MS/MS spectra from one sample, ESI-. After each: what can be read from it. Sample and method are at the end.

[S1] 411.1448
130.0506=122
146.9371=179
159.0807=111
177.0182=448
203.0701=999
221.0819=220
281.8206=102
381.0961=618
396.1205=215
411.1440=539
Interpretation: Peaks explained: 221.0819 C12H13O4-, 159.0807 C11H11O-. Ion C23H23O7-, likely [M-H]- of C23H24O7; structure open.

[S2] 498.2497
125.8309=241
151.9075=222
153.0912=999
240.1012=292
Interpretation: Ion formula probably C28H36NO7-.
Structure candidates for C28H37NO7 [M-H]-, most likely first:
- 26% C=C1C(=O)N(CCCC(=O)O)C2(O)C=C3C=CC(OC(=O)C=CC=CC(C)CC)C(C)C3(C)CC12O
- 74% not listed

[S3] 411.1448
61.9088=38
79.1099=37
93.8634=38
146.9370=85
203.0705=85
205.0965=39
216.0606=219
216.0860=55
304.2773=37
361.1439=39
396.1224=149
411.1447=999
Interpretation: Ion formula probably C23H23O7-.

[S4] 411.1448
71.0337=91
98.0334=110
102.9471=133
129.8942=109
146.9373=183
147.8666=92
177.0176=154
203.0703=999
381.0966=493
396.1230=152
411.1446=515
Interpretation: Ion C23H23O7-, likely [M-H]- of C23H24O7; structure open.

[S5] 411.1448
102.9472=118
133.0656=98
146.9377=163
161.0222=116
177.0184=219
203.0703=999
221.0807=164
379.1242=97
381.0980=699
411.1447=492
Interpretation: Assigned ions: 381.0980 C21H17O7-, 177.0184 C9H5O4-. Ion C23H23O7-, likely [M-H]- of C23H24O7; structure open.

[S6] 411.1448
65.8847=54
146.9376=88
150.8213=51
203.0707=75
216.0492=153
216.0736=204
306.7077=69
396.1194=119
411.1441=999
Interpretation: Ion formula probably C23H23O7-. A better scan would help confirm this.

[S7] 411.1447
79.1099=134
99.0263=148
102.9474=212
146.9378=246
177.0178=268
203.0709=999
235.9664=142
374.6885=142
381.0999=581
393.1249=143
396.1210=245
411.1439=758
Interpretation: Ion C23H23O7-, likely [M-H]- of C23H24O7; structure open.

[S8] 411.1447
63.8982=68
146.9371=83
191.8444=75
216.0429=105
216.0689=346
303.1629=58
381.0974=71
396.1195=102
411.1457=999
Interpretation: Ion formula C23H23O7-; adduct and structure open. A better scan would help confirm this.

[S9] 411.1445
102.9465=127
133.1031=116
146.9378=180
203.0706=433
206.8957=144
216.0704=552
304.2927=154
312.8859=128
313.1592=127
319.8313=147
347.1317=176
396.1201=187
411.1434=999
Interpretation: Ion formula probably C23H23O7-. A better scan would help confirm this.

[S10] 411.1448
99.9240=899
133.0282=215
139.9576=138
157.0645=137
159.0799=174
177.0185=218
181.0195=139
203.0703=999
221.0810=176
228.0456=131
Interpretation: Peaks explained: 221.0810 C12H13O4-, 177.0185 C9H5O4-. Ion C23H23O7-, likely [M-H]- of C23H24O7; structure open.

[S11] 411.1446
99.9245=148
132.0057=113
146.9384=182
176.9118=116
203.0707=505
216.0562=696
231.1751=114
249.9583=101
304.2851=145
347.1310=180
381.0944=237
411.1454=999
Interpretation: Ion formula C23H23O7-; adduct and structure open. A better scan would help confirm this.

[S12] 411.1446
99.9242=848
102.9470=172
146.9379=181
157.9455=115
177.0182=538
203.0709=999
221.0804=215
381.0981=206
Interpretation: Fragment formulas: 381.0981 C21H17O7-, 203.0709 C12H11O3-. Ion C23H23O7-, likely [M-H]- of C23H24O7; structure open.

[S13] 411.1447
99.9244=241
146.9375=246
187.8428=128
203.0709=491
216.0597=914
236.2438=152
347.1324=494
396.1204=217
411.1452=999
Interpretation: Ion formula C23H23O7-; adduct and structure open. A better scan would help confirm this.

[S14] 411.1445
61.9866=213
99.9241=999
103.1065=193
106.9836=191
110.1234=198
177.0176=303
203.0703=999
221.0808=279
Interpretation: Ion formula C23H23O7-; adduct and structure open. Much of the strong signal is not assigned to this ion.

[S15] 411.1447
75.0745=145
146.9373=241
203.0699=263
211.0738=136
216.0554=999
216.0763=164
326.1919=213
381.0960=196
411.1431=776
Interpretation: Ion formula C23H23O7-; adduct and structure open. A better scan would help confirm this. Much of the strong signal is not assigned to this ion.

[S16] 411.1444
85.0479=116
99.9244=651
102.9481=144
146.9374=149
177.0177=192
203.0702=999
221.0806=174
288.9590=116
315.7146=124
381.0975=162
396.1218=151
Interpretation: Ion C23H23O7-, likely [M-H]- of C23H24O7; structure open.

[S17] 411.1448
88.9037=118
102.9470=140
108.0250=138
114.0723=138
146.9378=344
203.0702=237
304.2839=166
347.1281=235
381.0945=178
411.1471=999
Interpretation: Mass differences fit CH2O2 + H2O to 347.1281. Ion formula probably C23H23O7-.

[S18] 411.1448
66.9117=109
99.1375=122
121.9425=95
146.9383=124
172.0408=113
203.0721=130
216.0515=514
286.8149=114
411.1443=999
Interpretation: Ion formula C23H23O7-; adduct and structure open. A better scan would help confirm this.

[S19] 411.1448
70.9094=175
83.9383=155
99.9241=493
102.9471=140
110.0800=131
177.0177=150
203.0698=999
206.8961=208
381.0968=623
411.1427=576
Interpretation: Ion C23H23O7-, likely [M-H]- of C23H24O7; structure open.

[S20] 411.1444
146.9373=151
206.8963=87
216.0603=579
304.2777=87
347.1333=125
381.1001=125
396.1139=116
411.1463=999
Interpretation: Ion formula C23H23O7-; adduct and structure open. A better scan would help confirm this.

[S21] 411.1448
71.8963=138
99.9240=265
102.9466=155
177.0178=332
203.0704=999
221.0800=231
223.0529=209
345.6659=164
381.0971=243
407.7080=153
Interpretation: Fragments: 381.0971 C21H17O7-, 203.0704 C12H11O3-. Ion C23H23O7-, likely [M-H]- of C23H24O7; structure open.

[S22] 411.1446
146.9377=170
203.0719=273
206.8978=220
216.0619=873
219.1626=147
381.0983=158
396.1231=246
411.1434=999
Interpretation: Peaks explained: 381.0983 C21H17O7-, 203.0719 C12H11O3-. Ion formula probably C23H23O7-.

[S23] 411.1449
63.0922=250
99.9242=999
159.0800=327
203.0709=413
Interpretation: Ion formula probably C23H23O7-. A better scan would help confirm this. Much of the strong signal is not assigned to this ion.

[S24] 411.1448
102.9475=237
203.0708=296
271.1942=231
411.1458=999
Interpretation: Ion formula C23H23O7-; adduct and structure open. A better scan would help confirm this.

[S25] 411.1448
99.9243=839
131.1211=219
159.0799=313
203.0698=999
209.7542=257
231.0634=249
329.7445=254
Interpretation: Ion formula probably C23H23O7-. A better scan would help confirm this. Much of the strong signal is not assigned to this ion.
